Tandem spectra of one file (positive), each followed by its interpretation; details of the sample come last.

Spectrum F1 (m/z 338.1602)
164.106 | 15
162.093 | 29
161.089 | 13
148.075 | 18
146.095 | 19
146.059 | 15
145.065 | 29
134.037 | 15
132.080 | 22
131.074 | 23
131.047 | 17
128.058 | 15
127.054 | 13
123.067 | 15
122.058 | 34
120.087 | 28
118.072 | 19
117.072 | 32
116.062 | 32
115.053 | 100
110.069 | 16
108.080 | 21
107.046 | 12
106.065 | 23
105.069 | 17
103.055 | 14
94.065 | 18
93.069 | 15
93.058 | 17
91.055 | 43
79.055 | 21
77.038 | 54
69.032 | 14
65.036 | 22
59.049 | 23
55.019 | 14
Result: Ion formula probably C17H24NO6+. A better scan would help confirm this. RT = 60 s.
Fragment ions: 55.019: C3H3O+; 59.049: C3H7O+; 69.032: C4H5O+; 77.038: C6H5+; 79.055: C6H7+; 91.055: C7H7+; 93.069: C7H9+; 94.065: C6H8N+; 103.055: C8H7+; 105.069: C8H9+; 106.065: C7H8N+; 108.080: C7H10N+; 115.053: C9H7+; 122.058: C7H8NO+; 127.054: C10H7+; 132.080: C9H10N+; 145.065: C10H9O+; 146.059: C9H8NO+; 146.095: C10H12N+; 148.075: C9H10NO+; 164.106: C10H14NO+

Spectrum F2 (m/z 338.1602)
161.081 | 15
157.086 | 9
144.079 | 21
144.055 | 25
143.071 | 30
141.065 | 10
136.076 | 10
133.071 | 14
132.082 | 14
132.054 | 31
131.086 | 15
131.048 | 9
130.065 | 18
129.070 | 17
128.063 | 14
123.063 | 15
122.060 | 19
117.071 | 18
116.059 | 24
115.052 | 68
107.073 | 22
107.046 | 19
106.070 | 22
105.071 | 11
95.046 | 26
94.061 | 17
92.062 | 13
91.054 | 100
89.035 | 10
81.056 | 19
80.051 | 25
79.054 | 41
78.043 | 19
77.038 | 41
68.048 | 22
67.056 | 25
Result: Ion formula probably C17H24NO6+. A better scan would help confirm this. RT = 60 s.
Fragment ions: 68.048: C4H6N+; 77.038: C6H5+; 79.054: C6H7+; 80.051: C5H6N+; 91.054: C7H7+; 105.071: C8H9+; 117.071: C9H9+; 122.060: C7H8NO+; 123.063: C4H11O4+; 129.070: C10H9+; 130.065: C9H8N+; 131.048: C9H7O+; 131.086: C10H11+; 136.076: C8H10NO+; 143.071: C7H11O3+; 144.079: C10H10N+; 157.086: C8H13O3+; 161.081: C7H13O4+

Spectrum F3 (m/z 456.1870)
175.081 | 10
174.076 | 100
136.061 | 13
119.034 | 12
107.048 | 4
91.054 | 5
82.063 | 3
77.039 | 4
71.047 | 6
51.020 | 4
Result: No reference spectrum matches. No confident formula. RT = 61 s

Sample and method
Species: Antarctic bacteria
Mass spectrometer: Agilent QTOF
Study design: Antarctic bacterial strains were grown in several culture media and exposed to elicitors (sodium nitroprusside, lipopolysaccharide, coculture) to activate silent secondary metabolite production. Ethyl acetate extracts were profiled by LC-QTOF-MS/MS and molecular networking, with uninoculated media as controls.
Run details: medium: ES
Dataset: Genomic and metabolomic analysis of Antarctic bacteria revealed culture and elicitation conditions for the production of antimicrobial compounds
Keywords: Metabolome, Antarctic, Bacteria
MassIVE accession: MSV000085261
